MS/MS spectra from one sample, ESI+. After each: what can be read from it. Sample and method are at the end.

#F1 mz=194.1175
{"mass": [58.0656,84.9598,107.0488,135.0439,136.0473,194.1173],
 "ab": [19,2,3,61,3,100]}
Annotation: Tentatively (4-carboxyphenyl)methyl-trimethylazanium, C[N+](C)(C)Cc1ccc(C(=O)O)cc1 (C11H16NO2, [M]+). (p = 0.58). Elutes at 3.1 min.
Ranked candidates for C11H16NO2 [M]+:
(4-carboxyphenyl)methyl-trimethylazanium, C[N+](C)(C)Cc1ccc(C(=O)O)cc1 0.58
(3-carboxyphenyl)methyl-trimethylazanium, C[N+](C)(C)Cc1cccc(C(=O)O)c1 0.06
other 0.36
Peaks:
194.1173 = C11H16NO2+ precursor
135.0439 = C8H7O2+ (C3H9N lost)
107.0488 = C7H7O+ (C4H9NO lost)
58.0656 = C3H8N+ (C8H8O2 lost)

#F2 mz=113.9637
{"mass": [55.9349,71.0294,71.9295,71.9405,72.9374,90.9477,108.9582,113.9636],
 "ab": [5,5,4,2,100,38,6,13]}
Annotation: Likely iron adduct ion: FeC2H4NO+. (p = 0.97). Elutes at 3.1 min.

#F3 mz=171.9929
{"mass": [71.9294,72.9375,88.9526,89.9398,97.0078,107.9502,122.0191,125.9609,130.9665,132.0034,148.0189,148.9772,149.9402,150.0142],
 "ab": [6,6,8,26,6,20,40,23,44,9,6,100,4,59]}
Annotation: Likely inorganic or metal-containing ion. (p = 0.80). Elutes at 3.2 min.

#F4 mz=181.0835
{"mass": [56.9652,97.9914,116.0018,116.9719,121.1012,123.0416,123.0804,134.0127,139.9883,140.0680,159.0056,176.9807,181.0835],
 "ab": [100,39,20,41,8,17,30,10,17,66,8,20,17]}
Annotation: Ion formula probably C8H14NaO3+. This spectrum alone may not be enough to confirm it. Much of the strong signal is not assigned to this ion. Elutes at 3.3 min.

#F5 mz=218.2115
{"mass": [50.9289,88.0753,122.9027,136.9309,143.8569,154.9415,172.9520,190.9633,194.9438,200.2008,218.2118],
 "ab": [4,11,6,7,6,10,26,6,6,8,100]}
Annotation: The ion is C12H28NO2+. Elutes at 3.4 min.

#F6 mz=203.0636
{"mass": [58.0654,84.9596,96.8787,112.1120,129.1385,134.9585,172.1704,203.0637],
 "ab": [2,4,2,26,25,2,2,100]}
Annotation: No annotation. Elutes at 3.4 min.

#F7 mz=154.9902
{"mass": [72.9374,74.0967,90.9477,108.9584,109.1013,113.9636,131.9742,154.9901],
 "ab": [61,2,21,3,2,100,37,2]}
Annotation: Likely inorganic or metal-containing ion. (p = 0.80). Elutes at 3.4 min.

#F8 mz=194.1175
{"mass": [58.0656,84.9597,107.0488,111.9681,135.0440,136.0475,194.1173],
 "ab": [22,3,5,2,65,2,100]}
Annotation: Tentatively (4-carboxyphenyl)methyl-trimethylazanium, C[N+](C)(C)Cc1ccc(C(=O)O)cc1 (C11H16NO2, [M]+). (p = 0.58). Elutes at 3.6 min.
Ranked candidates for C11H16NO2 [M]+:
(4-carboxyphenyl)methyl-trimethylazanium, C[N+](C)(C)Cc1ccc(C(=O)O)cc1 0.58
(3-carboxyphenyl)methyl-trimethylazanium, C[N+](C)(C)Cc1cccc(C(=O)O)c1 0.06
other 0.36
Peaks:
194.1173 = C11H16NO2+ precursor
135.0440 = C8H7O2+ (C3H9N lost)
107.0488 = C7H7O+ (C4H9NO lost)
58.0656 = C3H8N+ (C8H8O2 lost)

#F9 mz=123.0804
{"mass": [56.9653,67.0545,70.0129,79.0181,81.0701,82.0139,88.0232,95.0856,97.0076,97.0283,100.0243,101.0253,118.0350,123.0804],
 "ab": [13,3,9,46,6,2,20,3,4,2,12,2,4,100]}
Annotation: Ion C8H11O+, likely [M+H]+ of C8H10O; structure open. Elutes at 3.6 min.

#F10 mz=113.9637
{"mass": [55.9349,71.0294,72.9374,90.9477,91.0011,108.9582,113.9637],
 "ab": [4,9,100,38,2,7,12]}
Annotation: Likely iron adduct ion: FeC2H4NO+. (p = 0.97). Elutes at 3.8 min.

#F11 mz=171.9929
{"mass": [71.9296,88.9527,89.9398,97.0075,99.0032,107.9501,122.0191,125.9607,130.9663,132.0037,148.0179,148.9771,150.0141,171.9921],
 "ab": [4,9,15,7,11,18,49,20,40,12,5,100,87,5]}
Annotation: Likely inorganic or metal-containing ion. (p = 0.80). Elutes at 3.8 min.

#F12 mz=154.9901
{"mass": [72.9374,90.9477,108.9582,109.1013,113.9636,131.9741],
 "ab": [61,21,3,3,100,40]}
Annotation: Likely inorganic or metal-containing ion. (p = 0.80). Elutes at 3.9 min.

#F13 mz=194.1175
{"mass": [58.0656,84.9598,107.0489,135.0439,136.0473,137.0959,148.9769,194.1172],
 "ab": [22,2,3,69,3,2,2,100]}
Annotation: Tentatively (4-carboxyphenyl)methyl-trimethylazanium, C[N+](C)(C)Cc1ccc(C(=O)O)cc1 (C11H16NO2, [M]+). (p = 0.58). Elutes at 4.1 min.
Ranked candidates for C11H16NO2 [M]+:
(4-carboxyphenyl)methyl-trimethylazanium, C[N+](C)(C)Cc1ccc(C(=O)O)cc1 0.58
(3-carboxyphenyl)methyl-trimethylazanium, C[N+](C)(C)Cc1cccc(C(=O)O)c1 0.06
other 0.36
Peaks:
194.1172 = C11H16NO2+ precursor
135.0439 = C8H7O2+ (C3H9N lost)
107.0489 = C7H7O+ (C4H9NO lost)
58.0656 = C3H8N+ (C8H8O2 lost)

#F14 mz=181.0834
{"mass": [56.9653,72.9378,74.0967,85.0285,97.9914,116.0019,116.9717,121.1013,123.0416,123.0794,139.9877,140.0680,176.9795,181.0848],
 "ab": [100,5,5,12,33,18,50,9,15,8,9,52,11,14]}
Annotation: Ion formula probably C8H14NaO3+. This spectrum alone may not be enough to confirm it. Much of the strong signal is not assigned to this ion. Elutes at 4.3 min.

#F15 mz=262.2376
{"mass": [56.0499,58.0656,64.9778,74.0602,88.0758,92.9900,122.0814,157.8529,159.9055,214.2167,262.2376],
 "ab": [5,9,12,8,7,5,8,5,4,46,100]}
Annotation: Tentatively N,N-bis(2-hydroxyethyl)decan-1-amine oxide, CCCCCCCCCC[N+]([O-])(CCO)CCO or a related isomer (C14H31NO3, [M+H]+). (p = 0.62). Elutes at 4.4 min.
Ranked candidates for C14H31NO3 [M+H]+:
N,N-bis(2-hydroxyethyl)decan-1-amine oxide, CCCCCCCCCC[N+]([O-])(CCO)CCO 0.62
other 0.38
Peaks:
262.2376 = C14H32NO3+ precursor
214.2167 = C13H28NO+ (CH4O2 lost)
122.0814 = C4H12NO3+ (C10H20 lost)
88.0758 = C4H10NO+ (C10H22O2 lost)
74.0602 = C3H8NO+ (C11H24O2 lost)
58.0656 = C3H8N+
56.0499 = C3H6N+

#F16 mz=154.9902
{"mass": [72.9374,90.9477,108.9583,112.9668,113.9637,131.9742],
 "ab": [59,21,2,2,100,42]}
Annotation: Likely inorganic or metal-containing ion. (p = 0.80). Elutes at 4.4 min.

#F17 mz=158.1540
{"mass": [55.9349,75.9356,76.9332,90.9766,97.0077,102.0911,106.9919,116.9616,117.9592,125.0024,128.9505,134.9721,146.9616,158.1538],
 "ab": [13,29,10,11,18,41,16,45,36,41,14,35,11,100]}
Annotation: Ion formula probably C9H20NO+. Much of the strong signal is not assigned to this ion. Elutes at 4.5 min.

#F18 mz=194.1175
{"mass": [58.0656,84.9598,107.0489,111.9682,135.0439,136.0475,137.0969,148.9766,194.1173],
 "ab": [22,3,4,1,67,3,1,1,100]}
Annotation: Tentatively (4-carboxyphenyl)methyl-trimethylazanium, C[N+](C)(C)Cc1ccc(C(=O)O)cc1 (C11H16NO2, [M]+). (p = 0.58). Elutes at 4.6 min.
Ranked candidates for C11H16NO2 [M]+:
(4-carboxyphenyl)methyl-trimethylazanium, C[N+](C)(C)Cc1ccc(C(=O)O)cc1 0.58
(3-carboxyphenyl)methyl-trimethylazanium, C[N+](C)(C)Cc1cccc(C(=O)O)c1 0.06
other 0.36
Peaks:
194.1173 = C11H16NO2+ precursor
135.0439 = C8H7O2+ (C3H9N lost)
107.0489 = C7H7O+ (C4H9NO lost)
58.0656 = C3H8N+ (C8H8O2 lost)

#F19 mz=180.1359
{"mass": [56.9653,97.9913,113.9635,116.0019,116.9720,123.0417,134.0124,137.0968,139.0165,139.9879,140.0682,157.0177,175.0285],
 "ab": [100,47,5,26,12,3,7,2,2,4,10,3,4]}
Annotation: The ion is C9H19NNaO+. Another ion of the same compound would help confirm this. Much of the strong signal is not assigned to this ion. Elutes at 4.6 min.

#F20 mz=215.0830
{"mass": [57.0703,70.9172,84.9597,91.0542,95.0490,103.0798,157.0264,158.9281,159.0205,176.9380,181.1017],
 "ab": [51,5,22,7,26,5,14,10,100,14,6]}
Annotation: Ion C10H16O3P+, likely [M+H]+ of C10H15O3P; structure open. (p = 0.81). Elutes at 4.7 min.
Ranked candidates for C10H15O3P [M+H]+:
tert-butyl(phenoxy)phosphinic acid, CC(C)(C)P(=O)(O)Oc1ccccc1 0.16
(2-tert-butylphenyl) dihydrogen phosphite, CC(C)(C)c1ccccc1OP(O)O 0.04
other 0.80
Peaks:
159.0205 = C6H8O3P+ (C4H8 lost)
91.0542 = C7H7+ (C3H9O3P lost)
57.0703 = C4H9+ (C6H7O3P lost)

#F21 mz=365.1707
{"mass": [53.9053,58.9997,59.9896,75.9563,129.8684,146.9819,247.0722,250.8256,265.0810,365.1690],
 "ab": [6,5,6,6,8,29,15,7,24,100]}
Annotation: Ion formula probably C14H31NaO7P+. This scan alone may not settle the call. Elutes at 4.7 min.

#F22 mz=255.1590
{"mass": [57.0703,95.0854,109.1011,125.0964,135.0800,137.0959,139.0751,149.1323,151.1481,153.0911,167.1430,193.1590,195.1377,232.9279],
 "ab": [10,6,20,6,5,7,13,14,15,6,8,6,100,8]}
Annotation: Ion C14H23O4+, likely [M+H]+ of C14H22O4; structure open. (p = 0.90). Elutes at 4.8 min.
Peaks:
195.1377 = C12H19O2+ (C2H4O2 lost)
193.1590 = C13H21O+ (CH2O3 lost)
167.1430 = C11H19O+ (C3H4O3 lost)
153.0911 = C9H13O2+ (C5H10O2 lost)
151.1481 = C11H19+ (C3H4O4 lost)
149.1323 = C11H17+ (C3H6O4 lost)
139.0751 = C8H11O2+ (C6H12O2 lost)
137.0959 = C9H13O+ (C5H10O3 lost)
135.0800 = C9H11O+ (C5H12O3 lost)
125.0964 = C8H13O+ (C6H10O3 lost)
109.1011 = C8H13+ (C6H10O4 lost)
95.0854 = C7H11+ (C7H12O4 lost)
57.0703 = C4H9+ (C10H14O4 lost)

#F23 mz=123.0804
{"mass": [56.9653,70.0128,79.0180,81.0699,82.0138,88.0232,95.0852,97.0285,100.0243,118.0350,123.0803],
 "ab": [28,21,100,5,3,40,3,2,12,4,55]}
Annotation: Ion C8H11O+, likely [M+H]+ of C8H10O; structure open. Elutes at 4.8 min.

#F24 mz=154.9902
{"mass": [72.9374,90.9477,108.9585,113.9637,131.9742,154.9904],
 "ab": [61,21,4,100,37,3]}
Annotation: Likely inorganic or metal-containing ion. (p = 0.80). Elutes at 5.0 min.

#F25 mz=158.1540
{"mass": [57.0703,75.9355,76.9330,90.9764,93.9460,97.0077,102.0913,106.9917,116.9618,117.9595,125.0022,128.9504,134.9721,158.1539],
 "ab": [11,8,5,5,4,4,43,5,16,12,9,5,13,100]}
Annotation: Ion C9H20NO+, likely [M+H]+ of C9H19NO; structure open. Elutes at 5.0 min.

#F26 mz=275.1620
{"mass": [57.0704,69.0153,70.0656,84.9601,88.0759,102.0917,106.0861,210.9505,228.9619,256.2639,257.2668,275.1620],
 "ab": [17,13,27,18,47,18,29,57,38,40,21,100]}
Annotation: Unknown. Elutes at 5.0 min.

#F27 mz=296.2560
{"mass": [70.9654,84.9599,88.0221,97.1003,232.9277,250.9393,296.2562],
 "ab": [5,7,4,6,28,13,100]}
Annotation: Likely inorganic or metal-containing ion. This scan alone may not settle the call. (p = 0.78). Elutes at 5.0 min.

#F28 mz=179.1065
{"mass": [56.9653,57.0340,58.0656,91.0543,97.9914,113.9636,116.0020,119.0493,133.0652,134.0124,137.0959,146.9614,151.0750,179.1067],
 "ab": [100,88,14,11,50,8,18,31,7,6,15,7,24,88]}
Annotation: Ion C11H15O2+, likely [M+H]+ of C11H14O2; structure open. Elutes at 5.1 min.

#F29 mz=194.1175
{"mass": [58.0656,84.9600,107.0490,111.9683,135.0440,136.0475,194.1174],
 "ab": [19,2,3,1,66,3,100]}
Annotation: Tentatively (4-carboxyphenyl)methyl-trimethylazanium, C[N+](C)(C)Cc1ccc(C(=O)O)cc1 (C11H16NO2, [M]+). (p = 0.58). Elutes at 5.1 min.
Ranked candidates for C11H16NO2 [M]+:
(4-carboxyphenyl)methyl-trimethylazanium, C[N+](C)(C)Cc1ccc(C(=O)O)cc1 0.58
(3-carboxyphenyl)methyl-trimethylazanium, C[N+](C)(C)Cc1cccc(C(=O)O)c1 0.06
other 0.36
Peaks:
194.1174 = C11H16NO2+ precursor
135.0440 = C8H7O2+ (C3H9N lost)
107.0490 = C7H7O+ (C4H9NO lost)
58.0656 = C3H8N+ (C8H8O2 lost)

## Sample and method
Acquired on: Q Exactive
Run type: blank
Method: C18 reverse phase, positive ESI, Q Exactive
Title: ONR Primary Bile acids
